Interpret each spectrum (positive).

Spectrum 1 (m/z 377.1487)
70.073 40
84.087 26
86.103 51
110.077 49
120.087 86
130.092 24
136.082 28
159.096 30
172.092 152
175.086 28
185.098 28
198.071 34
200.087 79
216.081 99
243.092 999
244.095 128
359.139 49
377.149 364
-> [M+H]+ of C17H20N4O6; best candidate, uncertain: Riboflavin, Cc1cc2nc3c(=O)[nH]c(=O)nc-3n(CC(O)C(O)C(O)CO)c2cc1C. Likely class: Pteridines and derivatives. This scan alone may not settle the call. Retention time: 3.2 min.
Assigned peaks: 216.081 C16H10N+ (CH11N3O6 lost); 359.139 C17H19N4O5+ (H2O lost); 377.149 C17H21N4O6+ (precursor)
Structure candidates for C17H20N4O6 [M+H]+, most likely first: 0.54 Riboflavin, Cc1cc2nc3c(=O)[nH]c(=O)nc-3n(CC(O)C(O)C(O)CO)c2cc1C; 0.08 Cc1ccc2c(nc3c(=O)[nH]c(=O)nc-3n2CC(O)C(O)C(O)CO)c1C; 0.04 Cc1cc2nc3[nH]c(=O)n(CC(O)C(O)C(O)CO)c(=O)c3nc2cc1C; 0.34 other

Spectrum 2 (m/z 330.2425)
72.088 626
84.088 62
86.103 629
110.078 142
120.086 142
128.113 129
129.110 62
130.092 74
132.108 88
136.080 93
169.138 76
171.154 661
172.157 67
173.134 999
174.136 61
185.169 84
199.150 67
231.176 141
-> Tentative composition C16H32N3O4+. This scan alone may not settle the call. Much of the strong signal is not assigned to this ion. Retention time: 3.3 min.

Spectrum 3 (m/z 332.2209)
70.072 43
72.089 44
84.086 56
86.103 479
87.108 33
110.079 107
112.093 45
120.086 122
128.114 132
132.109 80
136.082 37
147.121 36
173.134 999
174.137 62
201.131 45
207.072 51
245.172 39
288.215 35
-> Tentative composition C15H30N3O5+. Retention time: 3.4 min.
Assigned peaks: 173.134 C13H17+ (C2H13N3O5 lost)
Structure candidates for C15H29N3O5 [M+H]+, most likely first: 0.15 Ser-Leu-Leu, CC(C)CC(NC(=O)C(CC(C)C)NC(=O)C(N)CO)C(=O)O; 0.04 Ser-Ile-Ile, CCC(C)C(NC(=O)C(NC(=O)C(N)CO)C(C)CC)C(=O)O; 0.04 Thr-Val-Leu, CC(C)CC(NC(=O)C(NC(=O)C(N)C(C)O)C(C)C)C(=O)O; 0.04 Ser-Ile-Leu, CCC(C)C(NC(=O)C(N)CO)C(=O)NC(CC(C)C)C(=O)O; 0.03 Ser-Leu-Ile, CCC(C)C(NC(=O)C(CC(C)C)NC(=O)C(N)CO)C(=O)O; 0.70 other

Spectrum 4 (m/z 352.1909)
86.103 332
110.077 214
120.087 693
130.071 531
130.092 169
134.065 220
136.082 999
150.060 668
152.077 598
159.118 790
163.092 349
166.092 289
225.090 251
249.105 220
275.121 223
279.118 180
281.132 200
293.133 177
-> Composition C17H26N3O5+; not identified further. This scan alone may not settle the call. Much of the strong signal is not assigned to this ion. Retention time: 3.2 min.

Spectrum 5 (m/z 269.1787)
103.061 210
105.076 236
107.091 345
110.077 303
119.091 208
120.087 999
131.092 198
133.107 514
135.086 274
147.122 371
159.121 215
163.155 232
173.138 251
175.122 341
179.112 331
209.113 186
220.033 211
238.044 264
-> Tentative composition C15H25O4+. This scan alone may not settle the call. Much of the strong signal is not assigned to this ion. Retention time: 3.2 min.

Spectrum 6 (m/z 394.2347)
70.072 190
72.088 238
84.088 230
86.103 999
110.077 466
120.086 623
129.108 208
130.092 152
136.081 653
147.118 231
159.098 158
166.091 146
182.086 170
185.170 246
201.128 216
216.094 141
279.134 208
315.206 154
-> Tentative composition C20H32N3O5+. This scan alone may not settle the call. Much of the strong signal is not assigned to this ion. Retention time: 3.2 min.

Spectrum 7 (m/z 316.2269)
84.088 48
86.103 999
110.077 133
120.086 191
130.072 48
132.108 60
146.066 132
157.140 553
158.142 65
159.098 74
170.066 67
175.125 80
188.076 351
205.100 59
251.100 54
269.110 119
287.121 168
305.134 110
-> Ion C15H30N3O4+, likely [M+H]+ of C15H29N3O4; structure open. Much of the strong signal is not assigned to this ion. Retention time: 3.4 min.

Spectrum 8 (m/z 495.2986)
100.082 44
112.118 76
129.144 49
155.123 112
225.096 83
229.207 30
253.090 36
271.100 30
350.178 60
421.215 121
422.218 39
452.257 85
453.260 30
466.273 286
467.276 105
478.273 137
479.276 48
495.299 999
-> Ion C28H39N4O4+, likely [M+H]+ of C28H38N4O4; structure open. Likely class: Macrolactams. Retention time: 3.3 min.
Assigned peaks: 350.178 C22H24NO3+ (C6H15N3O lost); 421.215 C25H29N2O4+ (C3H10N2 lost); 452.257 C26H34N3O4+ (C2H5N lost); 466.273 C27H36N3O4+ (CH3N lost); 478.273 C28H36N3O4+ (NH3 lost); 495.299 C28H39N4O4+ (precursor)
Structure candidates for C28H38N4O4 [M+H]+, most likely first: 0.17 O=C1CC2NCCCNCCCCN(CCCN1)C(=O)CCc1ccc(O)c(c1)Oc1ccc2cc1 (in silico); 0.83 other

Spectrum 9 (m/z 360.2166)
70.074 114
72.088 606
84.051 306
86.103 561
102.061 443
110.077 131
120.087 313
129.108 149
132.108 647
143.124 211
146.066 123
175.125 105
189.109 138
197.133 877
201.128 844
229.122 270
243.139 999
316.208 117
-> Ion C16H30N3O6+, likely [M+H]+ of C16H29N3O6; structure open. Retention time: 3.2 min.

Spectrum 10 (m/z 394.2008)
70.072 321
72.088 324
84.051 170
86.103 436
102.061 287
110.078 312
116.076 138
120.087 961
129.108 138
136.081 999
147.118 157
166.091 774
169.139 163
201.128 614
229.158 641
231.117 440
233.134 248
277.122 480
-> Tentative composition C19H28N3O6+. This scan alone may not settle the call. Retention time: 3.3 min.

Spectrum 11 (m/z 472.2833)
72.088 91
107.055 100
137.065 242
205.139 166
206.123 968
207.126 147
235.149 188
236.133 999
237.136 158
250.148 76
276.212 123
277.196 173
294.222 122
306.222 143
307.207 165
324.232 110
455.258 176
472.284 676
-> Tentative composition C26H38N3O5+. Retention time: 3.5 min.
Assigned peaks: 235.149 C18H19+; 277.196 C21H25+ (C5H13N3O5 lost); 307.207 C22H27O+ (C4H11N3O4 lost); 455.258 C26H35N2O5+ (NH3 lost); 472.284 C26H38N3O5+ (precursor)
Structure candidates for C26H37N3O5 [M+H]+, most likely first: 0.07 COc1cc(CCC(=O)NCCCN(CCCCN)C(=O)CCc2ccc(O)cc2)ccc1O (in silico); 0.03 COc1cc(CCC(=O)NCCCCNCCCNC(=O)CCc2ccc(O)cc2)ccc1O (in silico); 0.90 other

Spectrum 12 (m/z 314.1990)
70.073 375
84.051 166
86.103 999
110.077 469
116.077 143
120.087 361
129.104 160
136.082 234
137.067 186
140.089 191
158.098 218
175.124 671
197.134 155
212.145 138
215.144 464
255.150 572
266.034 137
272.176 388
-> Low-mass fragments fit 129.104 C6H13N2O+. Retention time: 3.3 min.

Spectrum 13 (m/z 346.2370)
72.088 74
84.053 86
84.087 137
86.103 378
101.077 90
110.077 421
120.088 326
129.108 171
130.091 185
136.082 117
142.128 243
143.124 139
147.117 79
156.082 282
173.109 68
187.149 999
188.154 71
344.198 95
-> Ion C16H32N3O5+, likely [M+H]+ of C16H31N3O5; structure open. Much of the strong signal is not assigned to this ion. Retention time: 3.3 min.

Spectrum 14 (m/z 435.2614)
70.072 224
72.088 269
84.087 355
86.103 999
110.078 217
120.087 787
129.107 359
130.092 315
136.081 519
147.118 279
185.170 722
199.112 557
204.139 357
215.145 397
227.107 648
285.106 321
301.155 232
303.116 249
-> Low-mass fragments fit 147.118 C11H15+. Retention time: 3.3 min.

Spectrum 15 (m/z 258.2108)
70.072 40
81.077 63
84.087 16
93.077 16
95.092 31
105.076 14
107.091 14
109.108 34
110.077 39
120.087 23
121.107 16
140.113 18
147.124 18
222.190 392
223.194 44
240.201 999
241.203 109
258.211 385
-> Neutral losses: H2O to 240.201, 2 H2O to 222.190. Retention time: 3.3 min.

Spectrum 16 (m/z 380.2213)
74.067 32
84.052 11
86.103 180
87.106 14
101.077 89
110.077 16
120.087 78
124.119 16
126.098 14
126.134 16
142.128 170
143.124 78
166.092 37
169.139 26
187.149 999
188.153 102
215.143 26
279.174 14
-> Ion C19H30N3O5+, likely [M+H]+ of C19H29N3O5; structure open. Likely class: Polypeptides. Retention time: 3.5 min.
Assigned peaks: 187.149 C14H19+ (C5H11N3O5 lost)
Structure candidates for C19H29N3O5 [M+H]+, most likely first: 0.12 Thr-Leu-Phe, CC(C)CC(NC(=O)C(N)C(C)O)C(=O)NC(Cc1ccccc1)C(=O)O; 0.11 Thr-Ile-Phe, CCC(C)C(NC(=O)C(N)C(C)O)C(=O)NC(Cc1ccccc1)C(=O)O; 0.77 other

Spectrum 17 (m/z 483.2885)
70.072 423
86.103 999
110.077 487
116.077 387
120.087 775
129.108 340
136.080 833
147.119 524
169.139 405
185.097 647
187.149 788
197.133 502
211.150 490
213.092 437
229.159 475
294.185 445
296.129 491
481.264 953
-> Low-mass fragments fit 147.119 C11H15+. Retention time: 3.5 min.

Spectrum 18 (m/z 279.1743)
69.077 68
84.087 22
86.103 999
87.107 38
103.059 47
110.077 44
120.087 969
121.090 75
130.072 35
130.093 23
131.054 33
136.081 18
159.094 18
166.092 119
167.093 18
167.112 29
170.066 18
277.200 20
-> Tentative composition C15H23N2O3+. This scan alone may not settle the call. Much of the strong signal is not assigned to this ion. Retention time: 3.3 min.

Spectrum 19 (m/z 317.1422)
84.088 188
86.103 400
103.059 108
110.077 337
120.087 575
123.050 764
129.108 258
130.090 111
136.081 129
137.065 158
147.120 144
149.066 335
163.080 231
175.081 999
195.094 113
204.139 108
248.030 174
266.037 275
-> Tentative composition C18H21O5+. This scan alone may not settle the call. Much of the strong signal is not assigned to this ion. Retention time: 3.2 min.

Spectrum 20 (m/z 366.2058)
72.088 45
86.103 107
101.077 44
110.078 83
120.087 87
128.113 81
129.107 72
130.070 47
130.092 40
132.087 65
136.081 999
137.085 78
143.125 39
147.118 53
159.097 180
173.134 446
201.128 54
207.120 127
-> Tentative composition C18H28N3O5+. Much of the strong signal is not assigned to this ion. Retention time: 3.2 min.

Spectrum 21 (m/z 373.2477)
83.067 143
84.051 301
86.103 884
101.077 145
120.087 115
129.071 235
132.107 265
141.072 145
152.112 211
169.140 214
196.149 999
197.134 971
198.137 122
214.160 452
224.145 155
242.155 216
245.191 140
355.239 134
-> Composition C17H33N4O5+; not identified further. This scan alone may not settle the call. Much of the strong signal is not assigned to this ion. Retention time: 3.4 min.

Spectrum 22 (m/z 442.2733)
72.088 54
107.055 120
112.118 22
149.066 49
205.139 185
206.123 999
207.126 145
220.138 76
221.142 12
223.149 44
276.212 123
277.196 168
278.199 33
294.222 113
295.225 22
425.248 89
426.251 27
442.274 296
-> Tentative composition C25H36N3O4+. This scan alone may not settle the call. Much of the strong signal is not assigned to this ion. Retention time: 3.4 min.

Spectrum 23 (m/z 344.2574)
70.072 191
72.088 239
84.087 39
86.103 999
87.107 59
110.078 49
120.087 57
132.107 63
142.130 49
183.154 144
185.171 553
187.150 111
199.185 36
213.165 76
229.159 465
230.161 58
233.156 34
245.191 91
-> Ion C17H34N3O4+, likely [M+H]+ of C17H33N3O4; structure open. Much of the strong signal is not assigned to this ion. Retention time: 3.5 min.

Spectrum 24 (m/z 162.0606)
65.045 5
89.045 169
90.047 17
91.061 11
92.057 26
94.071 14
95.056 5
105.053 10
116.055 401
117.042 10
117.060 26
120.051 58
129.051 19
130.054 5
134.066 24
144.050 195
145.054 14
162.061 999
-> Tentative composition C6H12NO2S+. This scan alone may not settle the call. Retention time: 3.4 min.

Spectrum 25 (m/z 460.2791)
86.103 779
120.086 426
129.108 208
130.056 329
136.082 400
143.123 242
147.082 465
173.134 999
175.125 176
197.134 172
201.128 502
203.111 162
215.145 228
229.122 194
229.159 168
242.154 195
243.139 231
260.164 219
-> Tentative composition C20H38N5O7+. Retention time: 3.2 min.
Assigned peaks: 147.082 C10H11O+; 173.134 C13H17+; 197.134 C15H17+; 201.128 C14H17O+; 215.145 C15H19O+; 229.159 C16H21O+; 242.154 C16H20NO+; 243.139 C16H19O2+

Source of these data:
Source: Mus musculus
Acquired on: impact
Study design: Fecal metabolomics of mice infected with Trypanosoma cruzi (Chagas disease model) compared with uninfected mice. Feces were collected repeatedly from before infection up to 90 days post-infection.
Infection phase: post
Material: feces
Time: day 10 post-infection
Treatment: uninfected control
Extract: 50% methanol
Method: LC-MS C18 positive ESI, maXis Impact
Latitude and longitude as deposited: 32.84 N, 117.26 W
Health: healthy
Tags: Chagas, fecal, Trypanosoma cruzi
MassIVE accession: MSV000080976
